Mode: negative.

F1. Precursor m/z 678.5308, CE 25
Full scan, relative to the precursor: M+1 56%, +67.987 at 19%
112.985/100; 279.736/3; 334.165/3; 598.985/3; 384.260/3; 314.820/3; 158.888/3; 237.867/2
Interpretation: Ion formula probably C38H73NNaO7-. Another ion of the same compound would help confirm this. Retention 714 s.

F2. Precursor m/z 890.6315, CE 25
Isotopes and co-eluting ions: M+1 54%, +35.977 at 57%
327.234/100 = C22H31O2-; 830.609/53 = C49H85NO7P-; 283.244/35 = C21H31-; 520.379/23 = C27H55NO6P-; 502.371/7; 229.196/6 = C17H25-; 102.956/3; 168.042/3; 191.181/2; 301.944/2; 356.152/1; 78.958/1; 169.902/1; 339.326/1; 224.070/1; 167.796/1; 643.840/1
Interpretation: A weak lead: PC O-42:7, C50H88NO7P, [M+HCOO]-. Confidence 0.66. Retention 715 s.

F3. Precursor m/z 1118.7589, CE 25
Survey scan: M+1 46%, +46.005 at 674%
179.056/100 = C6H11O6-; 89.024/81; 161.045/78 = C6H9O5-; 101.024/75; 221.067/68 = C8H13O7-; 1118.759/59 = precursor; 143.034/55 = C6H7O4-; 794.661/40; 113.024/38; 119.034/30 = C4H7O4-; 263.078/27 = C10H15O8-; 632.602/25 = C41H78NO3-; 125.024/10 = C6H5O3-; 131.034/9; 87.008/8; 149.045/8; 314.302/7; 366.848/7
Interpretation: Likely formula C59H109NO18 ([M-H]-, ion C59H108NO18-). Another ion of the same compound would help confirm this. Confidence 0.74. Retention 713 s.

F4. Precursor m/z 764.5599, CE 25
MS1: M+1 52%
303.234/100 = C20H31O2-; 764.563/21 = precursor; 255.233/18 = C16H31O2-; 478.333/14 = C24H49NO6P-; 331.265/14 = C22H35O2-; 305.249/10 = C20H33O2-; 259.243/8 = C19H31-; 704.561/8; 460.322/4; 291.235/3; 140.011/3; 317.248/2; 196.038/2; 281.250/1; 472.561/1
Interpretation: Ion formula probably C44H79NO7P-. Retention 710 s.

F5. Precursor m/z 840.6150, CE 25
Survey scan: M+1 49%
305.250/100 = C20H33O2-; 780.595/30 = C45H83NO7P-; 492.347/11 = C25H51NO6P-; 281.249/3; 474.337/3; 772.578/2; 282.254/2; 309.281/2; 310.284/2; 780.757/1; 303.235/1
Interpretation: Likely formula C46H86NO7P ([M+HCOO]-, ion C47H87NO9P-). Class: Glycerophospholipids. Confidence 0.72. Retention 718 s.

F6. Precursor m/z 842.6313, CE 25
305.250/100 = C20H33O2-; 337.312/54 = C22H41O2-; 782.609/52 = C45H85NO7P-; 755.563/48 = C43H80O8P-; 152.996/35 = C3H6O5P-; 473.306/29 = C25H46O6P-; 333.281/25 = C22H37O2-; 281.250/20 = C18H33O2-; 78.958/18; 491.316/12 = C25H48O7P-; 283.265/11 = C18H35O2-; 307.264/10 = C20H35O2-; 365.343/9 = C24H45O2-; 417.241/9 = C21H38O6P-; 494.363/9 = C25H53NO6P-; 419.258/8 = C21H40O6P-; 253.219/5 = C16H29O2-; 501.337/4 = C27H50O6P-
Interpretation: A weak lead: PC O-38:3, C46H88NO7P, [M+HCOO]-. Confidence 0.55. The spectrum may be mixed. Retention 710 s.

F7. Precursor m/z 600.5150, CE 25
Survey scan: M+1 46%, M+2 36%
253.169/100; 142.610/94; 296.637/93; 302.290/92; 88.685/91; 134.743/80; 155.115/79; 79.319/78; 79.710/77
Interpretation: Ion formula C36H71ClNO3-; adduct and structure open. Another ion of the same compound would help confirm this. Some main peaks are unassigned, so the spectrum may be mixed. Retention 715 s.

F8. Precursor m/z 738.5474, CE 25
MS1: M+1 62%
291.234/100 = C19H31O2-; 305.249/54 = C20H33O2-; 738.548/23 = precursor; 464.315/10 = C23H47NO6P-; 450.300/5 = C22H45NO6P-; 446.310/3; 247.244/3; 140.012/2; 78.958/2; 319.267/2; 196.038/2; 347.302/2; 100.982/1
Interpretation: Likely formula C42H78NO7P ([M-H]-, ion C42H77NO7P-). Class: Glycerophospholipids. Confidence 0.96. Retention 712 s.

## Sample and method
Source: Homo sapiens
Mass spectrometer: ABI Sciex 6600 TripleTOF
Preparation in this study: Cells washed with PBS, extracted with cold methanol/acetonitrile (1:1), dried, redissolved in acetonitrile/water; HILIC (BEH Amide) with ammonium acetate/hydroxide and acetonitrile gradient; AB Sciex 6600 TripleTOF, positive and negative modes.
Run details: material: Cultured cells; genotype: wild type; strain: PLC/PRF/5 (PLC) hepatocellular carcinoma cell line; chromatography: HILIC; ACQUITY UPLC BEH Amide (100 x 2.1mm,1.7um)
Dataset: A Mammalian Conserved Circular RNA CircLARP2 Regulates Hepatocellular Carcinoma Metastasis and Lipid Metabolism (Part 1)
